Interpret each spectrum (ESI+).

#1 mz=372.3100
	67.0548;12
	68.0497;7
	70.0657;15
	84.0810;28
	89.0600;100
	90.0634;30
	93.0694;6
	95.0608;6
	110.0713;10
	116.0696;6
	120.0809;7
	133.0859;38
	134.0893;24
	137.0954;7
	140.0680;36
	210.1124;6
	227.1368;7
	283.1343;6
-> Best ion formula, uncertain: C21H42NO4+. A better scan would help confirm this. RT 179 s.
Annotated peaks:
- 67.0548 = C5H7+
- 68.0497 = C4H6N+
- 70.0657 = C4H8N+
- 84.0810 = C5H10N+
- 93.0694 = C7H9+
- 116.0696 = C5H10NO2+
- 120.0809 = C8H10N+
- 137.0954 = C9H13O+

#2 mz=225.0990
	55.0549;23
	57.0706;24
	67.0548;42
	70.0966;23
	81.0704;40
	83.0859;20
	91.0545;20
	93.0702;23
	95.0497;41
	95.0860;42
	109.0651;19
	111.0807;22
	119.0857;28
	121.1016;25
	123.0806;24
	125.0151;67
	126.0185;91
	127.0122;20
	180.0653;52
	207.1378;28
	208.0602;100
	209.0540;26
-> Low-mass fragments fit 121.1016 C9H13+, 119.0857 C9H11+, 95.0860 C7H11+, 93.0702 C7H9+, 91.0545 C7H7+, 83.0859 C6H11+, 81.0704 C6H9+, 67.0548 C5H7+, 57.0706 C4H9+, 55.0549 C4H7+. Possible markers: 91.0545 (benzyl or tropylium). No formula scored well. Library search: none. RT 180 s.

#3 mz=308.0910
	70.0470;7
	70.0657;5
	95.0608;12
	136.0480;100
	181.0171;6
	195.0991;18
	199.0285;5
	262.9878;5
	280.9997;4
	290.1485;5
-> Low-mass fragments fit 95.0608 C5H7N2+. Tentative formulas, best first: C10H18N3O6S+ (score 0.11, explains 69%). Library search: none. RT 180 s.

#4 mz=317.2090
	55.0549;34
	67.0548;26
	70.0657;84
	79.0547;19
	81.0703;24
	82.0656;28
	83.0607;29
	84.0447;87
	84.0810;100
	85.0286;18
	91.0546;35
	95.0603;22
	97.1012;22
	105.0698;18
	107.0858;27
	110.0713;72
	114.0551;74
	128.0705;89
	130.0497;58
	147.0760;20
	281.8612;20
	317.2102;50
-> Best ion formula, uncertain: C15H29N2O5+. A better scan would help confirm this. RT 180 s.
Annotated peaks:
- 55.0549 = C4H7+
- 67.0548 = C5H7+
- 70.0657 = C4H8N+
- 79.0547 = C6H7+
- 81.0703 = C6H9+
- 82.0656 = C5H8N+
- 83.0607 = C4H7N2+
- 84.0447 = C4H6NO+
- 84.0810 = C5H10N+
- 85.0286 = C4H5O2+
- 91.0546 = C7H7+
- 95.0603 = C5H7N2+
- 97.1012 = C7H13+
- 105.0698 = C8H9+
- 107.0858 = C8H11+
- 114.0551 = C5H8NO2+
- 128.0705 = C6H10NO2+
- 130.0497 = C5H8NO3+
- 147.0760 = C5H11N2O3+
- 317.2102 = C15H29N2O5+ precursor
Ranked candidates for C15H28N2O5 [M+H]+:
- 0.22 9-[[(5S)-5-amino-5-carboxypentyl]amino]-9-oxononanoic acid, NC(CCCCNC(=O)CCCCCCCC(=O)O)C(=O)O
- 0.05 9-[[(1S)-5-amino-1-carboxypentyl]amino]-9-oxononanoic acid, NCCCCC(NC(=O)CCCCCCCC(=O)O)C(=O)O (in silico)
- 0.73 not listed

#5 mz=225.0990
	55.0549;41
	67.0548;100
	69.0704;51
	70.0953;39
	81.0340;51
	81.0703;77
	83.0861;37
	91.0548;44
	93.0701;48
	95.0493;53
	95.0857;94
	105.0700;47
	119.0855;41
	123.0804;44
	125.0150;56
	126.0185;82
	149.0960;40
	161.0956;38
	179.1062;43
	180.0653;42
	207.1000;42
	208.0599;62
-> Low-mass fragments fit 105.0700 C8H9+, 95.0857 C7H11+, 93.0701 C7H9+, 91.0548 C7H7+, 83.0861 C6H11+, 81.0703 C6H9+, 69.0704 C5H9+, 67.0548 C5H7+, 55.0549 C4H7+. Possible markers: 91.0548 (benzyl or tropylium). Tentative formulas, best first: C9H13N4O3+ (score 0.28, explains 86%). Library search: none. RT 181 s.

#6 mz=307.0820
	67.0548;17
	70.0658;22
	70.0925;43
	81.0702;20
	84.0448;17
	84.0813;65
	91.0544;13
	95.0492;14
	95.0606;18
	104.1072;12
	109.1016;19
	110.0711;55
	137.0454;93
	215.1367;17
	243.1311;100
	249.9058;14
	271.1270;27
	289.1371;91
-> Best ion formula, uncertain: C16H11N4O3+. The call may need more than this one scan. RT 181 s.

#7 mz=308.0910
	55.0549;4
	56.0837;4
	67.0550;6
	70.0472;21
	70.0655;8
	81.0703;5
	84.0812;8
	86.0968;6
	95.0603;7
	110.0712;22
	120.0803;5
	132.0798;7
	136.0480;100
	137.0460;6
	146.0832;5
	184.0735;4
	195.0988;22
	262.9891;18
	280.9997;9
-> Low-mass fragments fit 86.0968 C5H12N+, 84.0812 C5H10N+, 81.0703 C6H9+, 70.0655 C4H8N+, 67.0550 C5H7+. Tentative formulas, best first: C10H18N3O6S+ (score 0.08, explains 78%). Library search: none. RT 181 s.

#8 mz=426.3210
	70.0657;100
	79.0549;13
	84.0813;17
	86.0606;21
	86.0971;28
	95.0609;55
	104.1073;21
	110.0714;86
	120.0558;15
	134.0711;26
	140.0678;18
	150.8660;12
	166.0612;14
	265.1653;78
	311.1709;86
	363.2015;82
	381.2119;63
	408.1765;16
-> Low-mass fragments fit 104.1073 C5H14NO+, 95.0609 C5H7N2+, 86.0971 C5H12N+, 86.0606 C4H8NO+, 84.0813 C5H10N+, 79.0549 C6H7+, 70.0657 C4H8N+. Possible markers: 104.1073 (choline), 86.0971 (leucine or isoleucine immonium), 84.0813 (lysine or pipecolate immonium). No formula scored well. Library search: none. RT 181 s.

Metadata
Organism or sample type: Papio
Acquired on: Q Exactive
Preparation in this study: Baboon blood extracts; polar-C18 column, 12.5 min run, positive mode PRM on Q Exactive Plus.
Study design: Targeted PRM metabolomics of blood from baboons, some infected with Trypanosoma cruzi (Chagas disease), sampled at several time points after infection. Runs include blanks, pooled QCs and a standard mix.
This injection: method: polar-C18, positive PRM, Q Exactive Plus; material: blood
Project: Massive UTEP BB Pos PRM 04192019
